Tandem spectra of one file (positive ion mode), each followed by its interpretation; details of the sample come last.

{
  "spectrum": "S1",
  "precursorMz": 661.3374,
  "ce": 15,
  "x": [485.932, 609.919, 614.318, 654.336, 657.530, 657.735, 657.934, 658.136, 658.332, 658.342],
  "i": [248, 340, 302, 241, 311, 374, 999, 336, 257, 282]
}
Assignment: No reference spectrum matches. No formula scored well. The spectrum may be mixed. tR 250 s.

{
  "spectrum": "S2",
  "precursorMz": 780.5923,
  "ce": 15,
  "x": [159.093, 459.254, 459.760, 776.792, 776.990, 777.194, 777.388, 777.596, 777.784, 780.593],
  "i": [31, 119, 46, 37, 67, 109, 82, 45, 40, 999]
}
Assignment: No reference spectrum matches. No formula scored well. The spectrum may be mixed. tR 303 s.

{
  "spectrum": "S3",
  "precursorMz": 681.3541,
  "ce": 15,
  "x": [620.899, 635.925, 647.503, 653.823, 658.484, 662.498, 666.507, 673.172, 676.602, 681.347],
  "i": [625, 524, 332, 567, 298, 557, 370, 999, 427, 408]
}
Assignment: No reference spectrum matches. No formula scored well. The spectrum may be mixed. tR 289 s.

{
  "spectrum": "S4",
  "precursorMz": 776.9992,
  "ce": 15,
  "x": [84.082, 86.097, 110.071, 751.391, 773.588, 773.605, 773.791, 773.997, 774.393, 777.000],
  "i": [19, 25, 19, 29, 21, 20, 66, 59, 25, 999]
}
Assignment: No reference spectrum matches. No formula scored well. The spectrum may be mixed. tR 295 s.

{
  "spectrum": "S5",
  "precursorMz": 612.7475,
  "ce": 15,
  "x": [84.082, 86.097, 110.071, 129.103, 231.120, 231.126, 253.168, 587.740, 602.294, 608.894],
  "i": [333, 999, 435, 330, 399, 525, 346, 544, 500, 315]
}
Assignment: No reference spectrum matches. No formula scored well. The spectrum may be mixed. tR 322 s.

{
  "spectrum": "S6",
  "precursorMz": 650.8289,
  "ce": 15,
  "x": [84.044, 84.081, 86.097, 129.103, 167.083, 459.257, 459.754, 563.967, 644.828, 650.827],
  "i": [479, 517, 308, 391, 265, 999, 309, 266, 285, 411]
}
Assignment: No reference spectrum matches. No formula scored well. The spectrum may be mixed. tR 304 s.

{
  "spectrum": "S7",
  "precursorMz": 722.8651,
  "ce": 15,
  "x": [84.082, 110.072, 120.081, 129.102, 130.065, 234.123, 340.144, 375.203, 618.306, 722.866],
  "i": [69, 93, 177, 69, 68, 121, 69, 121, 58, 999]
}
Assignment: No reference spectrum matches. No formula scored well. The spectrum may be mixed. tR 314 s.

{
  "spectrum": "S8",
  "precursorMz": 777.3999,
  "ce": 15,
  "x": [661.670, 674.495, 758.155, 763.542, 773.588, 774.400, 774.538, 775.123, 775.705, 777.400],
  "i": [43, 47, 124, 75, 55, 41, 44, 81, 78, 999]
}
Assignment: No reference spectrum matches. No formula scored well. The spectrum may be mixed. tR 345 s.

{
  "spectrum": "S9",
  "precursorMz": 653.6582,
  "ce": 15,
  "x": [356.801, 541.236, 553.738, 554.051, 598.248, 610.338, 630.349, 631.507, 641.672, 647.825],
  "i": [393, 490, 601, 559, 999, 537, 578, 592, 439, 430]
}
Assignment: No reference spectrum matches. No formula scored well. The spectrum may be mixed. tR 334 s.

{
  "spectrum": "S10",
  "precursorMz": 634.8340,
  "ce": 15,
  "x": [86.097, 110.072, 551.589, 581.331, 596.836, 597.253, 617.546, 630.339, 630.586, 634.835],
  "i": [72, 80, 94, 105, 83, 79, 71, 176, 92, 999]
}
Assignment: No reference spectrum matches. No formula scored well. The spectrum may be mixed. tR 263 s.

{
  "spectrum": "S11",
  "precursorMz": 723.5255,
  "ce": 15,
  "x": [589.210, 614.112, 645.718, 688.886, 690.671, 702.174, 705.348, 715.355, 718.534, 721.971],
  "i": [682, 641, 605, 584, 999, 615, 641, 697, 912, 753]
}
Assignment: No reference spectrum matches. No formula scored well. The spectrum may be mixed. tR 325 s.

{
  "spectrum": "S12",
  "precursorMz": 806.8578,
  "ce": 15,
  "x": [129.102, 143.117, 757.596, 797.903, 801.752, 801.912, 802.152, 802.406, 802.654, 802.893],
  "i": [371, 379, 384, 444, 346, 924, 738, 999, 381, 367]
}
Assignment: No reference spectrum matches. No formula scored well. The spectrum may be mixed. tR 339 s.

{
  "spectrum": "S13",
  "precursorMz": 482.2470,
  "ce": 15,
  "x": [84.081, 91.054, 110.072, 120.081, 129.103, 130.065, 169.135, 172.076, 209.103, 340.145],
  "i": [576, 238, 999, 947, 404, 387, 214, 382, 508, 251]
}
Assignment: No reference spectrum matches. Candidate ion formulas, none certain: C23H36N3O8+ (91% of fragment height). The spectrum may be mixed. tR 313 s.

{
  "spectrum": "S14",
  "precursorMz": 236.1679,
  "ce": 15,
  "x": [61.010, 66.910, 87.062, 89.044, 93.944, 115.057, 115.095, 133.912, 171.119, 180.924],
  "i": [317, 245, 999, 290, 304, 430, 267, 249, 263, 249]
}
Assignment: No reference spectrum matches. No formula scored well. tR 286 s.

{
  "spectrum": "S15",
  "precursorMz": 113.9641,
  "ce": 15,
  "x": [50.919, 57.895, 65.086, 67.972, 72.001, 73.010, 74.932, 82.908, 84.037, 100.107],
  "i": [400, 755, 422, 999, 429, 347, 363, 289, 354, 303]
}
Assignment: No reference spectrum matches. No formula scored well. tR 266 s.

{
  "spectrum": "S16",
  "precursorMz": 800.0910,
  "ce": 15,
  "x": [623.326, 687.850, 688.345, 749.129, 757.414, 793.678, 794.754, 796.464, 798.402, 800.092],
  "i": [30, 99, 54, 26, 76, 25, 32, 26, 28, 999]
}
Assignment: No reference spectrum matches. No formula scored well. The spectrum may be mixed. tR 341 s.

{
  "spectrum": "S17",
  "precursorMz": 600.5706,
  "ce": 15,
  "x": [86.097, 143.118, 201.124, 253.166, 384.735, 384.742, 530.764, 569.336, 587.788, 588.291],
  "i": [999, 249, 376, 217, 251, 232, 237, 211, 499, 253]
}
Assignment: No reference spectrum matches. No formula scored well. The spectrum may be mixed. tR 341 s.

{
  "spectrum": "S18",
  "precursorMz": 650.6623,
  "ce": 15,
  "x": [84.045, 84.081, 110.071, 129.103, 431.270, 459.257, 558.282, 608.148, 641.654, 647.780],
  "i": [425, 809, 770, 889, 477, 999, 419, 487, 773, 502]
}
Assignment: Reads as multiply charged ion. This ion alone may not settle the call. The spectrum may be mixed. tR 298 s.

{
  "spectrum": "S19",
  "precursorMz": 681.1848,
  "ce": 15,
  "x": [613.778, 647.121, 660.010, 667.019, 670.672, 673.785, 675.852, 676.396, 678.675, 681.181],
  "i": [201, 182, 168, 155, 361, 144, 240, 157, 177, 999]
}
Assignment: Reads as multiply charged ion. This ion alone may not settle the call. The spectrum may be mixed. tR 284 s.

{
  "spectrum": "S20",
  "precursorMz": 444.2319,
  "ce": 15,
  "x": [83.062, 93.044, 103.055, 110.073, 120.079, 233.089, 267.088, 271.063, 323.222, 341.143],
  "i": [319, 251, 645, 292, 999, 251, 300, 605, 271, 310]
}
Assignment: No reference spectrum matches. No formula scored well. The spectrum may be mixed. tR 258 s.

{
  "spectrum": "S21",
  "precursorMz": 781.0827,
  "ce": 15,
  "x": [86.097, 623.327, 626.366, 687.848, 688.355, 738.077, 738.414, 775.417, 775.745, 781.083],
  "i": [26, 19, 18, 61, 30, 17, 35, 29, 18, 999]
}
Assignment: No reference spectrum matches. No formula scored well. The spectrum may be mixed. tR 283 s.

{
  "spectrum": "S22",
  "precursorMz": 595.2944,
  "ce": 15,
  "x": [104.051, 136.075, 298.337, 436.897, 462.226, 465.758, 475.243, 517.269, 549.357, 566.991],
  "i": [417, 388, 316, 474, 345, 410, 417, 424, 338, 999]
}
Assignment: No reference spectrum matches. No formula scored well. The spectrum may be mixed. tR 313 s.

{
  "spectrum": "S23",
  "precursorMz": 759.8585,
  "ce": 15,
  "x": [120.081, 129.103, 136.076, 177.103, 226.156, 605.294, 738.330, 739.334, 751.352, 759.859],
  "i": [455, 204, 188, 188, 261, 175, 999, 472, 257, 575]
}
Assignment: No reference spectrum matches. No formula scored well. tR 307 s.

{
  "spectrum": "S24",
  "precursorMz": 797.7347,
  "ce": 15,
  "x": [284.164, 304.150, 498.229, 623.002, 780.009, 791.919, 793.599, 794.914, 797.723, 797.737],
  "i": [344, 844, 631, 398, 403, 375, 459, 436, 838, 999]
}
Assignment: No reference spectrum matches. No formula scored well. The spectrum may be mixed. tR 351 s.

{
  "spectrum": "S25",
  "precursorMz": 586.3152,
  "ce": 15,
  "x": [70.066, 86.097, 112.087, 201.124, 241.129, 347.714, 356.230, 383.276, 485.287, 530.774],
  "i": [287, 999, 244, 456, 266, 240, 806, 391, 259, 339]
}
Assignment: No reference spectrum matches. No formula scored well. The spectrum may be mixed. tR 283 s.

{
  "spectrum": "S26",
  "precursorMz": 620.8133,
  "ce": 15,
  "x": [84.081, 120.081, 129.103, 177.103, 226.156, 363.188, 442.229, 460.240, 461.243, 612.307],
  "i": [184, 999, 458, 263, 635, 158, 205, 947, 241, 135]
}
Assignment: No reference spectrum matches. No formula scored well. tR 257 s.

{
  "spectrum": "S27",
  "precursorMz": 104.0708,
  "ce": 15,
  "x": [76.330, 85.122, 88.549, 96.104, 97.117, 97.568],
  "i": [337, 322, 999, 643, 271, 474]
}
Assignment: Ion formula probably C4H10NO2+. Much of the strong signal is not assigned to this ion. tR 266 s.

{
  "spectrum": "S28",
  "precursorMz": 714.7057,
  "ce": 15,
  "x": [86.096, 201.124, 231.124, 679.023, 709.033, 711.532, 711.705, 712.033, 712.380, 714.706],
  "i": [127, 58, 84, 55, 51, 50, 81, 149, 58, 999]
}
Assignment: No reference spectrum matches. No formula scored well. The spectrum may be mixed. tR 321 s.

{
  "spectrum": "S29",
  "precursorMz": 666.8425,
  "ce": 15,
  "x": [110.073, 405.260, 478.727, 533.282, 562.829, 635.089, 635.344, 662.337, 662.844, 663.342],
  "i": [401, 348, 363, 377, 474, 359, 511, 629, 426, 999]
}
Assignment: Reads as multiply charged ion. This ion alone may not settle the call. The spectrum may be mixed. tR 287 s.

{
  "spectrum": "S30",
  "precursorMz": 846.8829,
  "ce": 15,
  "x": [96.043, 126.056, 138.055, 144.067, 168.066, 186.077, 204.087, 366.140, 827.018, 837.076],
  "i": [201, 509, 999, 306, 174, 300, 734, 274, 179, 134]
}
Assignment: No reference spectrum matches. No formula scored well. The spectrum may be mixed. tR 246 s.

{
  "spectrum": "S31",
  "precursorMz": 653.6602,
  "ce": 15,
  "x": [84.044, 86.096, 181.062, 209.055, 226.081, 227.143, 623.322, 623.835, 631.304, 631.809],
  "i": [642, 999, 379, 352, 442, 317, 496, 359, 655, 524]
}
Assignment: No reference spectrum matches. No formula scored well. The spectrum may be mixed. tR 271 s.

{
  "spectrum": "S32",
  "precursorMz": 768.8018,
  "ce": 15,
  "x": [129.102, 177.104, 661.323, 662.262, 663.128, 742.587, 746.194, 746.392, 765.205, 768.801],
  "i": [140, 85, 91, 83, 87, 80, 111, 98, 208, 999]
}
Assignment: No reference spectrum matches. No formula scored well. The spectrum may be mixed. tR 305 s.

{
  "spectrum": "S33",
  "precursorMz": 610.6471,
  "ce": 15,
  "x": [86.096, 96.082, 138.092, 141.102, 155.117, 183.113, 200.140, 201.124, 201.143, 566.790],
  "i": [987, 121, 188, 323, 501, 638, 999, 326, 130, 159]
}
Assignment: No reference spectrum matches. No formula scored well. The spectrum may be mixed. tR 254 s.

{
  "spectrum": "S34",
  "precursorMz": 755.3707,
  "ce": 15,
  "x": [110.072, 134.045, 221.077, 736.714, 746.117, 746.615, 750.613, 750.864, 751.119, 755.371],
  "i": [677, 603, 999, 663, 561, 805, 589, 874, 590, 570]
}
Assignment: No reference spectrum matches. No formula scored well. The spectrum may be mixed. tR 349 s.

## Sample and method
Mass spectrometer: Waters SYNAPT G2-S
